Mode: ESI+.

Scan(id="F1", precMz=298.2740, charge="1+", mzs=np.array([280.2635, 81.0702, 95.0857, 281.2668, 67.0547, 69.0703, 133.0650, 56.0501, 83.0858, 109.1014, 163.0756, 250.2530, 121.1013, 93.0701]), intensities=np.array([100.00, 23.44, 22.92, 22.74, 14.40, 13.92, 12.46, 12.13, 11.52, 11.16, 10.46, 10.29, 10.14, 9.09]), assignment=["C18H34NO+ (loss of H2O)", "C6H9+", "C7H11+", "", "C5H7+", "C5H9+", "", "C3H6N+", "C6H11+", "C8H13+", "", "C17H32N+ (loss of CH4O2)", "C9H13+", "C7H9+"])
ID: Probably SPB 18:2;O2, C18H35NO2, as [M+H]+. Retention time: 215 s.

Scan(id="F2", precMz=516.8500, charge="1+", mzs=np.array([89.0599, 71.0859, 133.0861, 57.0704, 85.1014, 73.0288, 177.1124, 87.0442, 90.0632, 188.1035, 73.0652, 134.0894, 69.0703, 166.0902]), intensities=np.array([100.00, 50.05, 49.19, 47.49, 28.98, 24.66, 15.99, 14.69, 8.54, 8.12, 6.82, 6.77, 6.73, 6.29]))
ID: Fragments with one fitting formula: 89.0599 C4H9O2+, 87.0442 C4H7O2+, 85.1014 C6H13+, 73.0652 C4H9O+, 73.0288 C3H5O2+, 71.0859 C5H11+, 69.0703 C5H9+, 57.0704 C4H9+. Retention time: 274 s.

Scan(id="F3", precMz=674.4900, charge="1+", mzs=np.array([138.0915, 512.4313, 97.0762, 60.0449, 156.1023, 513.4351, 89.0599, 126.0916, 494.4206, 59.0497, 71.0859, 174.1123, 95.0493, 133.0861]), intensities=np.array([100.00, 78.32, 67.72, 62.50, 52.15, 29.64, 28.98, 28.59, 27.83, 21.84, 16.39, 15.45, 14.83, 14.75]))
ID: Fragments with one fitting formula: 97.0762 C5H9N2+, 89.0599 C4H9O2+, 71.0859 C5H11+, 60.0449 C2H6NO+, 59.0497 C3H7O+. Retention time: 307 s.

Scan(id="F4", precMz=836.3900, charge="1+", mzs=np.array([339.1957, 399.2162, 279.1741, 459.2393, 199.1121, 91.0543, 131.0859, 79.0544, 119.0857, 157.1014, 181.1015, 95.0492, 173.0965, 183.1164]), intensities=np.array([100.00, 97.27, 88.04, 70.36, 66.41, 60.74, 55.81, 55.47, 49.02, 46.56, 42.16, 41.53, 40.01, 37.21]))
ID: Fragments with one fitting formula: 157.1014 C12H13+, 131.0859 C10H11+, 119.0857 C9H11+, 91.0543 C7H7+, 79.0544 C6H7+. Retention time: 225 s.

Scan(id="F5", precMz=301.2005, charge="1+", mzs=np.array([282.2792, 89.0236, 164.0791, 105.0337, 163.0757, 283.2826, 83.0495, 55.0549, 106.0370, 143.0706, 145.0862, 89.0600, 57.0705, 81.0702]), intensities=np.array([100.00, 85.99, 39.23, 39.11, 30.25, 28.83, 27.95, 27.39, 26.32, 25.63, 23.47, 19.58, 17.53, 15.95]), assignment=["", "C3H5O3+", "", "C7H5O+", "C10H11O2+", "", "C5H7O+", "C4H7+", "", "C7H11O3+", "C7H13O3+", "C4H9O2+", "C4H9+", "C6H9+"])
ID: Tentative composition C16H29O5+. This ion alone may not settle the call. Retention time: 227 s.

Scan(id="F6", precMz=587.2624, charge="1+", mzs=np.array([89.0599, 587.2618, 133.0861, 320.1382, 57.0705, 59.0497, 87.0443, 177.1124, 125.0964, 121.0649, 227.1281, 73.0288, 107.0857, 87.0806]), intensities=np.array([100.00, 76.81, 55.91, 38.31, 37.60, 36.47, 27.81, 19.01, 16.32, 13.92, 13.82, 12.94, 10.30, 10.27]), assignment=["", "C33H40NaO8+ precursor", "", "C19H21NaO3+•", "C4H9+", "C3H7O+", "C4H7O2+", "", "C8H13O+", "C8H9O+", "C12H19O4+", "C3H5O2+", "C8H11+", "C5H11O+"])
ID: Likely formula C33H40O8 ([M+Na]+, ion C33H40NaO8+). This ion alone may not settle the call. Retention time: 242 s.

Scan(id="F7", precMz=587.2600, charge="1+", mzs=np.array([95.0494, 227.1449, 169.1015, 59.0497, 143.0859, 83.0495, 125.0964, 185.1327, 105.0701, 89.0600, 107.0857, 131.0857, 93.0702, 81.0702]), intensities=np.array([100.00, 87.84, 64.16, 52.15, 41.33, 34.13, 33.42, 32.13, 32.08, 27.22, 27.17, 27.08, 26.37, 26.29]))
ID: Fragments with one fitting formula: 169.1015 C13H13+, 143.0859 C11H11+, 131.0857 C10H11+, 107.0857 C8H11+, 105.0701 C8H9+, 93.0702 C7H9+, 89.0600 C4H9O2+, 83.0495 C5H7O+, 81.0702 C6H9+, 59.0497 C3H7O+. Retention time: 203 s.

Scan(id="F8", precMz=523.4300, charge="1+", mzs=np.array([89.0599, 133.0861, 71.0859, 57.0704, 87.0442, 85.1014, 177.1127, 73.0652, 69.0703, 131.0707, 97.1015, 117.0911, 59.0497, 83.0857]), intensities=np.array([100.00, 53.61, 44.24, 40.43, 32.08, 29.93, 14.54, 8.72, 5.43, 5.19, 4.60, 4.48, 4.36, 4.36]), assignment=["", "", "C5H11+", "C4H9+", "C4H7O2+", "C6H13+", "", "C4H9O+", "C5H9+", "C6H11O3+", "C7H13+", "C6H13O2+", "C3H7O+", "C6H11+"])
ID: Tentative composition C27H59N2O7+. This ion alone may not settle the call. Retention time: 297 s.

Scan(id="F9", precMz=299.1276, charge="1+", mzs=np.array([163.0757, 105.0337, 282.2791, 95.0857, 81.0702, 91.0544, 69.0704, 83.0858, 57.0705, 252.2689, 97.1014, 164.0791, 67.0548, 109.1014]), intensities=np.array([100.00, 99.95, 73.78, 15.09, 14.71, 14.14, 14.00, 13.45, 11.87, 11.33, 10.80, 10.10, 9.73, 8.94]), assignment=["C10H11O2+", "C7H5O+", "", "C7H11+", "C6H9+", "C7H7+", "C5H9+", "C6H11+", "C4H9+", "", "C7H13+", "", "C5H7+", "C8H13+"])
ID: Likely formula C18H18O4 ([M+H]+, ion C18H19O4+). This scan alone may not settle the call. Retention time: 227 s.

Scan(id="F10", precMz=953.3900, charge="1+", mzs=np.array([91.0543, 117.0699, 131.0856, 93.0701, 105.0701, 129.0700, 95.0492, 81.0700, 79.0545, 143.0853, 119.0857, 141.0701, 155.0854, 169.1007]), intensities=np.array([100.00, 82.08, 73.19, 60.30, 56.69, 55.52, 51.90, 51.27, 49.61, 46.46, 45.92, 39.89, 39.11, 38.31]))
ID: Fragments with one fitting formula: 169.1007 C13H13+, 155.0854 C12H11+, 143.0853 C11H11+, 141.0701 C11H9+, 131.0856 C10H11+, 129.0700 C10H9+, 119.0857 C9H11+, 117.0699 C9H9+, 105.0701 C8H9+, 93.0701 C7H9+, 91.0543 C7H7+, 81.0700 C6H9+, 79.0545 C6H7+. Retention time: 225 s.

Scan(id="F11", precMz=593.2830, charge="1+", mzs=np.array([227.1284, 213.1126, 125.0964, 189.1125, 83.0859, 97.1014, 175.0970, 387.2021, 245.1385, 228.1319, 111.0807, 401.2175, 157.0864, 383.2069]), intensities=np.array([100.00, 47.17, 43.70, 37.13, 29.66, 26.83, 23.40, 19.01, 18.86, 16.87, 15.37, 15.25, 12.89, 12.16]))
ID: Formula candidates: C27H45O14+ (score 0.30, explains 96%). Fragments with one fitting formula: 157.0864 C8H13O3+, 97.1014 C7H13+, 83.0859 C6H11+. Retention time: 204 s.

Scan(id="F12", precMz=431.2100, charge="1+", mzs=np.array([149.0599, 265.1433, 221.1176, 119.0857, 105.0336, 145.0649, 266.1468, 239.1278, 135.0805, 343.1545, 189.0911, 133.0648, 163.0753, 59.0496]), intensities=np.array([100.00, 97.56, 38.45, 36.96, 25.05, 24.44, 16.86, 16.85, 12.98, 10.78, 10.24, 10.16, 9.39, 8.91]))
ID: Fragments with one fitting formula: 119.0857 C9H11+, 59.0496 C3H7O+. Retention time: 224 s.

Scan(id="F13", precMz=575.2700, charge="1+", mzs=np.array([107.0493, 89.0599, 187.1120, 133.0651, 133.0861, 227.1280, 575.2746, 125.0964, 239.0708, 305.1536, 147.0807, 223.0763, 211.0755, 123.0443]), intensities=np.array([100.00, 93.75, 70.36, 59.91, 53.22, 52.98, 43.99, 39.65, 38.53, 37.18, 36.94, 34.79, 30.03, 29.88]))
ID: Formula candidates: C27H43O13+ (score 0.39, explains 100%). Fragments with one fitting formula: 89.0599 C4H9O2+. Retention time: 238 s.

Scan(id="F14", precMz=559.2310, charge="1+", mzs=np.array([559.2312, 59.0497, 320.1383, 125.0963, 107.0857, 99.0443, 95.0857, 123.0808, 83.0494, 127.1121, 149.0601, 71.0496, 143.1072, 153.0914]), intensities=np.array([100.00, 36.08, 34.13, 18.92, 13.55, 12.24, 11.74, 11.11, 10.71, 10.30, 9.69, 9.42, 8.94, 8.89]), assignment=["C31H36NaO8+ precursor", "C3H7O+", "C19H21NaO3+•", "C8H13O+", "C8H11+", "C5H7O2+", "C7H11+", "C8H11O+", "C5H7O+", "C8H15O+", "C9H9O2+", "C4H7O+", "C8H15O2+", "C9H13O2+"])
ID: Likely formula C31H36O8 ([M+Na]+, ion C31H36NaO8+). This ion alone may not settle the call. Retention time: 207 s.

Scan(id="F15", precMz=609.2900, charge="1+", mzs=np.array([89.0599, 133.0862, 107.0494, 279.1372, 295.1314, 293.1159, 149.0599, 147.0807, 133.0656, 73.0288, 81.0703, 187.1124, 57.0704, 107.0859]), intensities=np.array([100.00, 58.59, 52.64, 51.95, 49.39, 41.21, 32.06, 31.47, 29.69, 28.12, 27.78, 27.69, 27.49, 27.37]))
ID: Formula candidates: C29H46NaO12+ (score 0.11, explains 96%). Fragments with one fitting formula: 107.0859 C8H11+, 89.0599 C4H9O2+, 81.0703 C6H9+, 73.0288 C3H5O2+, 57.0704 C4H9+. Retention time: 237 s.

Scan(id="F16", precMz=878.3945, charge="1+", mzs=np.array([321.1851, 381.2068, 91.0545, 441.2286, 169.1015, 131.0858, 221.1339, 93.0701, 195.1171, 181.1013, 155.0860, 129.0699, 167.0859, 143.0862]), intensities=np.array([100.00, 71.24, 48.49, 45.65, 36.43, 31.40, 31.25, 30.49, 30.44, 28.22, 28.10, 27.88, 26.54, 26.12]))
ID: Fragments with one fitting formula: 169.1015 C13H13+, 155.0860 C12H11+, 143.0862 C11H11+, 131.0858 C10H11+, 129.0699 C10H9+, 93.0701 C7H9+, 91.0545 C7H7+. Retention time: 228 s.

Scan(id="F17", precMz=1254.9294, charge="1+", mzs=np.array([59.0497, 117.0911, 57.0341, 175.1329, 115.0754, 99.0806, 87.0442, 233.1744, 447.3475, 60.0530, 101.0963]), intensities=np.array([100.00, 33.37, 14.84, 9.43, 8.17, 4.88, 4.73, 4.72, 2.65, 2.35, 2.31]), assignment=["C3H7O+", "C6H13O2+", "C3H5O+", "C9H19O3+", "C6H11O2+", "C6H11O+", "C4H7O2+", "C12H25O4+", "", "", ""])
ID: [M+NH4]+ of C63H128O22, probably CC(O)COC(C)COC(C)COC(C)COC(C)COC(C)COC(C)COC(C)COC(C)COC(C)COC(C)COC(C)COC(C)COC(C)COC(C)COC(C)COC(C)COC(C)COC(C)COC(C)COC(C)CO. Retention time: 319 s.
Candidates for C63H128O22 [M+NH4]+, with the chance of each: 0.74 CC(O)COC(C)COC(C)COC(C)COC(C)COC(C)COC(C)COC(C)COC(C)COC(C)COC(C)COC(C)COC(C)COC(C)COC(C)COC(C)COC(C)COC(C)COC(C)COC(C)COC(C)CO; 0.26 something else

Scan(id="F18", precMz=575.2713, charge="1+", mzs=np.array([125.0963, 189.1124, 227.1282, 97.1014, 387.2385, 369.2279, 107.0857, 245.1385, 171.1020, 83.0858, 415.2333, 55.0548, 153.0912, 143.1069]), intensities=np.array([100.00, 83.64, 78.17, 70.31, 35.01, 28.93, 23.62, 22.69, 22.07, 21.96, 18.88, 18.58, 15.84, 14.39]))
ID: Formula candidates: C27H43O13+ (score 0.38, explains 97%). Fragments with one fitting formula: 107.0857 C8H11+, 97.1014 C7H13+, 83.0858 C6H11+, 55.0548 C4H7+. Retention time: 215 s.

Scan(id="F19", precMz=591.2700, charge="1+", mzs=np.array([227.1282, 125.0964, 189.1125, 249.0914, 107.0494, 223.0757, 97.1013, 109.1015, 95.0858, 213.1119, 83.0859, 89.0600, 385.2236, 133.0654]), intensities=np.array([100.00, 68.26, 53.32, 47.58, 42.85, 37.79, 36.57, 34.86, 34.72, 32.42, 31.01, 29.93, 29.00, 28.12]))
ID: Formula candidates: C33H39N2O8+ (score 0.20, explains 100%). Fragments with one fitting formula: 109.1015 C8H13+, 97.1013 C7H13+, 95.0858 C7H11+, 89.0600 C4H9O2+, 83.0859 C6H11+. Retention time: 228 s.

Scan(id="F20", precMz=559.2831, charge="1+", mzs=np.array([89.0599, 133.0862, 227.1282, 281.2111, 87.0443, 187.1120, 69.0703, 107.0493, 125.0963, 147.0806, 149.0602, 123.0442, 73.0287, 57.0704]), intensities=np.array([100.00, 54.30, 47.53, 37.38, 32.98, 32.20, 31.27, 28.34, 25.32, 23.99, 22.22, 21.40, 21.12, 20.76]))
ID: Formula candidates: C31H44O7P+ (score 0.23, explains 100%); C21H43N4O13+ (score 0.08, explains 100%). Fragments with one fitting formula: 89.0599 C4H9O2+, 87.0443 C4H7O2+, 73.0287 C3H5O2+, 69.0703 C5H9+, 57.0704 C4H9+. Retention time: 246 s.

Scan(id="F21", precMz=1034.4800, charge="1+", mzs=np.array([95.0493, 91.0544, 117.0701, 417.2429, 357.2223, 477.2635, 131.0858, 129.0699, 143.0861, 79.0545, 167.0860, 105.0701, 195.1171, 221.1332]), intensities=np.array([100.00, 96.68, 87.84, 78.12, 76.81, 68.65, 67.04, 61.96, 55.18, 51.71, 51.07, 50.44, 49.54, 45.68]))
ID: Fragments with one fitting formula: 143.0861 C11H11+, 131.0858 C10H11+, 129.0699 C10H9+, 117.0701 C9H9+, 105.0701 C8H9+, 91.0544 C7H7+, 79.0545 C6H7+. Retention time: 231 s.

Scan(id="F22", precMz=429.3745, charge="1+", mzs=np.array([411.3634, 429.3755, 95.0857, 57.0705, 81.0701, 71.0860, 69.0702, 109.1014, 97.1013, 175.1118, 107.0857, 85.1014, 83.0858, 393.3529]), intensities=np.array([100.00, 82.86, 77.05, 54.44, 54.35, 45.34, 45.09, 44.80, 40.53, 39.87, 38.21, 35.42, 33.13, 30.74]), assignment=["C29H47O+ (loss of H2O)", "C29H49O2+ precursor", "C7H11+", "C4H9+", "C6H9+", "C5H11+", "C5H9+", "C8H13+", "C7H13+", "C12H15O+", "C8H11+", "C6H13+", "C6H11+", "C29H45+ (loss of 2 H2O)"])
ID: Likely formula C29H48O2 ([M+H]+, ion C29H49O2+). This scan alone may not settle the call. Retention time: 314 s.
Candidates for C29H48O2 [M+H]+, with the chance of each: 0.37 CCC(CCC(C)C1CCC2C3C(=O)C=C4CC(O)CCC4(C)C3CCC12C)C(C)C; 0.07 Stigmastane-3,6-dione, CCC(CCC(C)C1CCC2C3CC(=O)C4CC(=O)CCC4(C)C3CCC12C)C(C)C; 0.03 CCC(CCC(C)C1CCC2C3C(C=O)=C4CC(O)CCC4(C)C3CCC12C)C(C)C; 0.03 CCC(CCC(C)C1CCC2C3C(=O)C(=O)C4CCCCC4(C)C3CCC12C)C(C)C; 0.50 something else

Scan(id="F23", precMz=582.3069, charge="1+", mzs=np.array([441.2066, 317.1538, 137.0600, 161.0601, 442.2104, 267.1017, 133.0651, 427.1908, 107.0493, 223.0758, 409.1806, 501.2279, 265.0862, 459.2171]), intensities=np.array([100.00, 38.77, 38.50, 35.67, 31.91, 31.88, 30.42, 30.08, 26.61, 24.87, 22.92, 20.51, 20.13, 18.21]), assignment=["", "C22H21O2+", "C8H9O2+", "C10H9O2+", "", "C17H15O3+", "C9H9O+", "", "C7H7O+", "C15H11O2+", "", "C31H33O6+ (loss of C2H11NO2)", "C17H13O3+", ""])
ID: Likely formula C33H40O8 ([M+NH4]+, ion C33H44NO8+). Retention time: 241 s.

Scan(id="F24", precMz=578.3564, charge="1+", mzs=np.array([227.1284, 125.0964, 189.1125, 97.1014, 83.0858, 213.1125, 373.2230, 175.0969, 245.1385, 111.0807, 355.2123, 59.0497, 401.2179, 201.1278]), intensities=np.array([100.00, 92.29, 82.91, 63.28, 60.16, 54.83, 50.10, 48.80, 43.70, 39.79, 38.77, 37.21, 32.47, 31.71]), assignment=["C12H19O4+", "C8H13O+", "C9H17O4+", "C7H13+", "C6H11+", "C11H17O4+", "C19H33O7+", "C8H15O4+", "C12H21O5+", "C7H11O+", "C19H31O6+", "C3H7O+", "C20H33O8+", "C14H17O+"])
ID: Tentative composition C28H52NO11+. Retention time: 209 s.

Scan(id="F25", precMz=628.3265, charge="1+", mzs=np.array([107.0494, 575.2809, 223.0760, 557.2692, 133.0651, 277.1225, 123.0442, 149.0600, 187.1122, 385.1808, 576.2850, 249.0912, 279.1381, 295.1332]), intensities=np.array([100.00, 70.61, 62.50, 62.35, 60.74, 53.56, 45.21, 44.04, 42.43, 37.18, 36.62, 32.79, 32.62, 31.20]), assignment=["C7H7O+", "C38H39O5+ (loss of 2 H2O + NH3)", "C15H11O2+", "C38H37O4+ (loss of H9NO3)", "C9H9O+", "C19H17O2+", "C7H7O2+", "C9H9O2+", "C13H15O+", "C26H25O3+", "C38H40O5+•", "C17H13O2+", "C19H19O2+", "C19H19O3+"])
ID: Likely formula C38H42O7 ([M+NH4]+, ion C38H46NO7+). Retention time: 210 s.

Scan(id="F26", precMz=702.3293, charge="1+", mzs=np.array([163.0755, 105.0336, 89.0598, 164.0788, 133.0860, 87.0442, 71.0859, 121.0649]), intensities=np.array([100.00, 23.49, 12.45, 8.42, 6.24, 3.98, 2.96, 2.13]), assignment=["C10H11O2+", "C7H5O+", "", "", "", "", "", ""])
ID: Tentatively Di(propylene glycol) dibenzoate, CC(COCC(C)OC(=O)c1ccccc1)OC(=O)c1ccccc1 (C20H22O5, [2M+NH4]+). This ion alone may not settle the call. Retention time: 261 s.

Scan(id="F27", precMz=633.2814, charge="1+", mzs=np.array([633.2819, 320.1385, 89.0600, 133.0864, 227.1282, 125.0963, 87.0443, 247.0734, 97.1013, 189.1128, 95.0855, 321.1407, 107.0855, 80.0547]), intensities=np.array([100.00, 74.46, 56.35, 29.47, 22.24, 17.79, 17.53, 15.60, 12.71, 11.08, 10.57, 10.49, 9.92, 9.19]), assignment=["C38H42NaO7+ precursor", "C19H21NaO3+•", "", "", "C12H19O4+", "C8H13O+", "C4H7O2+", "C15H12NaO2+", "C7H13+", "C9H17O4+", "C7H11+", "", "C8H11+", ""])
ID: Likely formula C38H42O7 ([M+Na]+, ion C38H42NaO7+). This ion alone may not settle the call. Retention time: 239 s.

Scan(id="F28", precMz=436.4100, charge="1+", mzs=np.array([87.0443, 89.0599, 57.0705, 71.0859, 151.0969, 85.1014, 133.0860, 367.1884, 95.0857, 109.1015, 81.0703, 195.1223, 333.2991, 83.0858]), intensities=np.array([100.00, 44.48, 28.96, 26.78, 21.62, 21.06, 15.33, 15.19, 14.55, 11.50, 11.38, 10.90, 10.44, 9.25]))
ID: Fragments with one fitting formula: 109.1015 C8H13+, 95.0857 C7H11+, 89.0599 C4H9O2+, 87.0443 C4H7O2+, 85.1014 C6H13+, 83.0858 C6H11+, 81.0703 C6H9+, 71.0859 C5H11+, 57.0705 C4H9+. Retention time: 310 s.

Scan(id="F29", precMz=503.2072, charge="1+", mzs=np.array([293.1173, 265.1224, 107.0494, 167.0707, 163.0392, 192.0781, 191.0706, 251.0706, 179.0704, 133.0651, 180.0785, 294.1210, 503.2029, 473.1971]), intensities=np.array([100.00, 60.94, 58.74, 56.25, 45.51, 32.79, 32.47, 22.99, 22.81, 22.07, 20.20, 18.96, 17.79, 16.13]), assignment=["C19H17O3+", "C18H17O2+", "C7H7O+", "C9H11O3+", "C9H7O3+", "C11H12O3+•", "C11H11O3+", "C16H11O3+", "C10H11O3+", "C9H9O+", "C10H12O3+•", "", "C30H31O7+ precursor", "C29H29O6+ (loss of CH2O)"])
ID: Likely formula C30H30O7 ([M+H]+, ion C30H31O7+). Retention time: 209 s.

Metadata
Species: Homo sapiens
Mass spectrometer: Q Exactive
This injection: time: day 1; extract: ethanol-water (9:1); material: feces; method: C18 reverse phase, positive ESI, Q Exactive
Accession: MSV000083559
